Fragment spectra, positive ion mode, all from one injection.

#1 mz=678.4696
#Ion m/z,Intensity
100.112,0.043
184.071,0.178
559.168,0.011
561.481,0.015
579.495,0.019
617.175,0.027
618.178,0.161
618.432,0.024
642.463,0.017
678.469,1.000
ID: Ion formula probably C35H69NO9P+. This scan alone may not settle the call. Observed at 3.4 min.

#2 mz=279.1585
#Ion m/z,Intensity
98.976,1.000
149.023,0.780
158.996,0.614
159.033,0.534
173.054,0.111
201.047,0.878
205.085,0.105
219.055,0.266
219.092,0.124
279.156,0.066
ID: Reads as calcium adduct ion (CaC10H27N2O4+). Observed at 3.4 min.

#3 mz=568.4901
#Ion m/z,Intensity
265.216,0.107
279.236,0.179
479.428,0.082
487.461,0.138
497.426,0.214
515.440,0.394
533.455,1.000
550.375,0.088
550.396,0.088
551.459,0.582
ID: Ion formula probably C34H66NO5+. This scan alone may not settle the call. Observed at 3.4 min.

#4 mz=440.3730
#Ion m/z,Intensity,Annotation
83.089,0.086,
88.112,0.068,C5H14N+
100.113,1.000,C6H14N+
198.991,0.051,
241.147,0.054,
405.372,0.205,
423.234,0.051,
423.305,0.048,
423.379,0.096,
440.374,0.657,C26H50NO4+ precursor
ID: Ion formula probably C26H50NO4+. This scan alone may not settle the call. Observed at 3.4 min.

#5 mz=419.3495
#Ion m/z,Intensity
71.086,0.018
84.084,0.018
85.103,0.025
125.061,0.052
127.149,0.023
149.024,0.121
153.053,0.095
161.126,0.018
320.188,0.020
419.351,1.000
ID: Ion formula probably C27H47O3+. This scan alone may not settle the call. Observed at 3.4 min.

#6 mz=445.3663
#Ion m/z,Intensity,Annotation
165.086,0.098,
167.070,0.267,C9H11O3+
280.969,0.057,
346.026,0.106,
399.360,0.076,
400.249,0.086,
409.351,0.054,
427.356,0.331,C29H47O2+ (H2O lost)
428.359,0.055,
445.367,1.000,C29H49O3+ precursor
ID: Ion C29H49O3+, likely [M+H]+ of C29H48O3; structure open. Observed at 3.7 min.
Structure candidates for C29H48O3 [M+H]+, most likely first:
  b-hydroxy-4b-methyl-5a-cholest-7-ene-4a-carboxylate, CC(C)CCCC(C)C1CCC2C3=CCC4C(C)(CCC(O)C4(C)C(=O)O)C3CCC21C 0.23
  none of these 0.77

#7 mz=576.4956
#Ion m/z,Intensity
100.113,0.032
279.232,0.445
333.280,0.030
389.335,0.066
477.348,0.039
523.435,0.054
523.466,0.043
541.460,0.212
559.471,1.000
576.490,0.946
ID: Neutral losses: NH3 to 559.471, H2O + NH3 to 541.460. Ranked ion formulas (unconfirmed): C34H67NNaO4+ (66% of fragment height). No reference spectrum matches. Observed at 3.6 min.

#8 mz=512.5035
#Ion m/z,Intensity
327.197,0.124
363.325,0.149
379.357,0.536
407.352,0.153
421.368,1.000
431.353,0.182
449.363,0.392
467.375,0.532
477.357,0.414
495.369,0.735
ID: Ion formula probably C32H66NO3+. This ion alone may not settle the call. Some main peaks are unassigned, so the spectrum may be mixed. Observed at 3.7 min.

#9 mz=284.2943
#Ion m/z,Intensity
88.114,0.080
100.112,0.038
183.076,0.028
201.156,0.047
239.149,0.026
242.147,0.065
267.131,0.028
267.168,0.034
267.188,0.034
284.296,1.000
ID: Ion formula probably C18H38NO+. Observed at 3.4 min.

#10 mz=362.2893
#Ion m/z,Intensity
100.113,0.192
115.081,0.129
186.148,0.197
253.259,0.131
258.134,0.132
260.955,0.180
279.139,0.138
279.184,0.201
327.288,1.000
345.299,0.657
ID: Fragments with one fitting formula: 100.113 C6H14N+. No confident formula. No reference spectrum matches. Observed at 3.4 min.

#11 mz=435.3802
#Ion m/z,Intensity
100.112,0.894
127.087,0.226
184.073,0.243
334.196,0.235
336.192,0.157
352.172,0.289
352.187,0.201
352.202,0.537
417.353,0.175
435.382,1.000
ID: The ion is C26H52NaO3+. This ion alone may not settle the call. Observed at 3.7 min.

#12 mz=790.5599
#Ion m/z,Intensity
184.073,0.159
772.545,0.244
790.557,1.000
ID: The ion is C42H81NO10P+. This scan alone may not settle the call. Observed at 3.5 min.

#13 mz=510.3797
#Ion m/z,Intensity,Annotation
100.114,0.211,
153.055,0.500,C8H9O3+
184.074,0.267,C9H12O4+•
209.117,1.000,C12H17O3+
217.123,0.183,C14H17O2+
251.125,0.104,
417.336,0.151,C27H45O3+ (C2H7NO3 lost)
433.330,0.826,C27H45O4+ (C2H7NO2 lost)
459.349,0.401,
475.340,0.151,
ID: Ion formula probably C29H52NO6+. Observed at 3.5 min.

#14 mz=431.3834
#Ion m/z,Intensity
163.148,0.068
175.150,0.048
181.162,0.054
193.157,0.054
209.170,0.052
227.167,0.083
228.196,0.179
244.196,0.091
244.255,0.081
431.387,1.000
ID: Fragments with one fitting formula: 163.148 C12H19+. No confident formula. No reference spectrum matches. Observed at 3.3 min.

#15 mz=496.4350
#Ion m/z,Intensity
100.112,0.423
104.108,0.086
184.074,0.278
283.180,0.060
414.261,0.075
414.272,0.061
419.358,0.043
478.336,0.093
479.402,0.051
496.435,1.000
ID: Fragments with one fitting formula: 104.108 C5H14NO+, 100.112 C6H14N+. No confident formula. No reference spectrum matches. Observed at 3.6 min.

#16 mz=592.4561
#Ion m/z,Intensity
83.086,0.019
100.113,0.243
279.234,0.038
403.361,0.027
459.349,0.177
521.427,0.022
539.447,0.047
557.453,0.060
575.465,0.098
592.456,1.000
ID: Fragments with one fitting formula: 100.113 C6H14N+, 83.086 C6H11+. No confident formula. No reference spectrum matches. Observed at 3.9 min.

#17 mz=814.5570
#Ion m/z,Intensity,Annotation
184.072,0.136,C9H12O4+•
796.548,0.207,C44H79NO9P+ (H2O lost)
814.557,1.000,C44H81NO10P+ precursor
ID: Ion C44H81NO10P+, likely [M+H]+ of C44H80NO10P; structure open. This scan alone may not settle the call. Observed at 3.7 min.

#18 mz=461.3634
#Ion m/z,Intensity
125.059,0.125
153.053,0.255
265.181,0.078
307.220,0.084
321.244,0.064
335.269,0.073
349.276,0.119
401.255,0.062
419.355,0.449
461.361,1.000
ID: Neutral losses: C2H2O to 419.355. No confident formula. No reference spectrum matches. Observed at 3.8 min.

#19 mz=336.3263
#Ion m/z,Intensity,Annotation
81.072,0.078,
95.085,0.091,C7H11+
100.113,0.076,C6H14N+
121.101,0.084,C9H13+
135.117,0.092,C10H15+
219.215,0.112,
237.134,0.100,
301.292,0.082,
319.300,0.757,C22H39O+ (NH3 lost)
336.328,1.000,C22H42NO+ precursor
ID: Ion C22H42NO+, likely [M+H]+ of C22H41NO; structure open. Observed at 3.8 min.

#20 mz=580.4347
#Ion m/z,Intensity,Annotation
100.113,0.121,C6H14N+
327.288,0.518,C20H39O3+
463.386,0.066,
481.333,0.104,
544.476,0.051,
545.483,0.021,
562.425,0.021,
562.488,0.221,
563.461,0.029,
580.434,1.000,C30H63NO7P+ precursor
ID: Likely the lipid PE O-25:0 (C30H62NO7P, [M+H]+). Observed at 3.8 min.

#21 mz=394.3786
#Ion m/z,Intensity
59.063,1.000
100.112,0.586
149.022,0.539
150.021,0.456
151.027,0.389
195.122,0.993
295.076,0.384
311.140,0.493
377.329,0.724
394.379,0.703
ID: Fragments with one fitting formula: 100.112 C6H14N+. No confident formula. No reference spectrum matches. Observed at 3.8 min.

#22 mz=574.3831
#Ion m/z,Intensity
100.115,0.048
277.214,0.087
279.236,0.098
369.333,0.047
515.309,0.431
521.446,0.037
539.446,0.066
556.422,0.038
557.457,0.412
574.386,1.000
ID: Ion formula probably C28H58NNaO7P+. This ion alone may not settle the call. Observed at 3.3 min.

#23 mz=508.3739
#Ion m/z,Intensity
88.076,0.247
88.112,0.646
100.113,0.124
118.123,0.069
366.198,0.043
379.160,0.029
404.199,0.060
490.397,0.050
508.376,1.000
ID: Fragments with one fitting formula: 118.123 C6H16NO+, 100.113 C6H14N+, 88.112 C5H14N+, 88.076 C4H10NO+. Ranked ion formulas (unconfirmed): C26H55NO6P+ (69% of fragment height); C28H50N3O5+ (69% of fragment height). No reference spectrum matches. Observed at 3.3 min.

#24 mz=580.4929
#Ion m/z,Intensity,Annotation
88.073,0.016,
88.113,0.032,C5H14N+
100.113,0.268,C6H14N+
364.263,0.010,
463.373,0.036,
520.344,0.031,
545.493,0.028,
562.409,0.028,
562.489,0.064,
580.496,1.000,C35H66NO5+ precursor
ID: Tentatively the lipid Cer 35:3;O4 (C35H65NO5, [M+H]+). This scan alone may not settle the call. Observed at 3.4 min.

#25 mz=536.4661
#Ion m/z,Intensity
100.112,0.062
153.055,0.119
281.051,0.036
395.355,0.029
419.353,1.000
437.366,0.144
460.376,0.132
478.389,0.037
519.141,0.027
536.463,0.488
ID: Ranked ion formulas (unconfirmed): C33H62NO4+ (61% of fragment height). Assuming C33H62NO4+: peaks explained: 419.353 C27H47O3+, 153.055 C8H9O3+. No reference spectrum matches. Observed at 3.4 min.

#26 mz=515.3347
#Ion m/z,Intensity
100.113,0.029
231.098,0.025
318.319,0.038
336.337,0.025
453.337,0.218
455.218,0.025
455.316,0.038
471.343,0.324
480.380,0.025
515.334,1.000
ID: Neutral losses: C2H4O2 to 455.316. No confident formula. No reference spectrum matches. Observed at 3.5 min.

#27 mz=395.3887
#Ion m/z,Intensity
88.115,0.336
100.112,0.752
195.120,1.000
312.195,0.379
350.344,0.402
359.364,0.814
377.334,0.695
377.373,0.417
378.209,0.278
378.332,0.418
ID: Ion formula probably C26H51O2+. This scan alone may not settle the call. Observed at 3.7 min.

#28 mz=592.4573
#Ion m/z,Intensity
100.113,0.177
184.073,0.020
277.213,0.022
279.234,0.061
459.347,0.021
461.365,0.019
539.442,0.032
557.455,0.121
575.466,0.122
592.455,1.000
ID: Fragments with one fitting formula: 100.113 C6H14N+. No confident formula. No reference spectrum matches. Observed at 3.5 min.

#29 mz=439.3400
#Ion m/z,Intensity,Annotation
127.075,0.104,C7H11O2+
315.305,0.186,C23H39+
317.314,0.120,
333.312,0.432,
351.325,0.544,C23H43O2+ (C3H4O3 lost)
361.310,0.210,C24H41O2+ (C2H6O3 lost)
377.334,0.127,
379.329,0.100,
395.353,0.214,C25H47O3+ (CO2 lost)
439.341,1.000,C26H47O5+ precursor
ID: Ion C26H47O5+, likely [M+H]+ of C26H46O5; structure open. This scan alone may not settle the call. Observed at 3.9 min.
Structure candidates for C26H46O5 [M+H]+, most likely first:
  CCCCCCCCCCCCCCCCCC=C1CC(CO)(COC(C)=O)OC1=O 0.35
  none of these 0.65

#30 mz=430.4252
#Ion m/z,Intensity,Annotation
100.113,0.080,
149.132,0.044,C11H17+
269.245,0.045,
297.280,0.038,
311.292,0.044,
359.365,0.098,
377.378,0.336,C26H49O+ (2 H2O + NH3 lost)
395.390,1.000,C26H51O2+ (H2O + NH3 lost)
413.363,0.054,
430.425,0.155,C26H56NO3+ precursor
ID: Ion C26H56NO3+, likely [M+NH4]+ of C26H52O3; structure open. Observed at 3.7 min.
Structure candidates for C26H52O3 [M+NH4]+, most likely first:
  16-hydroxyhexacosanoic acid, CCCCCCCCCCC(O)CCCCCCCCCCCCCCC(=O)O 0.05
  17-hydroxyhexacosanoic acid, CCCCCCCCCC(O)CCCCCCCCCCCCCCCC(=O)O 0.04
  15-hydroxyhexacosanoic acid, CCCCCCCCCCCC(O)CCCCCCCCCCCCCC(=O)O 0.04
  14-hydroxyhexacosanoic acid, CCCCCCCCCCCCC(O)CCCCCCCCCCCCC(=O)O 0.04
  20-hydroxyhexacosanoic acid, CCCCCCC(O)CCCCCCCCCCCCCCCCCCC(=O)O 0.04
  none of these 0.79

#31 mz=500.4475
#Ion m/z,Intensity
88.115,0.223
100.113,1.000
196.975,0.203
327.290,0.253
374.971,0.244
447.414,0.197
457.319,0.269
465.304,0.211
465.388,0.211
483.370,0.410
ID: Fragments with one fitting formula: 100.113 C6H14N+. No confident formula. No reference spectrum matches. Observed at 3.7 min.

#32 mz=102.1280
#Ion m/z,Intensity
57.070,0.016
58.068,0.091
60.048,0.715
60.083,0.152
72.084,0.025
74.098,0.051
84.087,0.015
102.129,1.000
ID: Ion formula probably C6H16N+. Observed at 3.3 min.

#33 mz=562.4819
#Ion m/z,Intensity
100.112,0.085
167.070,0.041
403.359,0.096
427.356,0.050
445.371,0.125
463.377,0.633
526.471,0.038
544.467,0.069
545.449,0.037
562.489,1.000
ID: Ranked ion formulas (unconfirmed): C35H64NO4+ (56% of fragment height). The first would be C35H63NO4 as [M+H]+. Assuming C35H64NO4+: assigned ions: 463.377 C29H51O4+, 403.359 C27H47O2+, 167.070 C9H11O3+, 100.112 C6H14N+. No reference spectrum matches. Observed at 3.6 min.

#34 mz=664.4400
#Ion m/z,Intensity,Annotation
161.134,0.229,C12H17+
201.127,0.042,C14H17O+
265.255,0.055,C18H33O+
283.142,0.042,
301.140,0.107,
329.143,0.054,
347.150,0.152,C19H23O6+
365.163,0.056,
629.403,0.746,C37H57O8+ (H2O + NH3 lost)
664.443,1.000,C37H62NO9+ precursor
ID: Ion formula probably C37H62NO9+. Observed at 3.6 min.

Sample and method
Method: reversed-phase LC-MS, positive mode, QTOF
Run type: pooled QC
Study: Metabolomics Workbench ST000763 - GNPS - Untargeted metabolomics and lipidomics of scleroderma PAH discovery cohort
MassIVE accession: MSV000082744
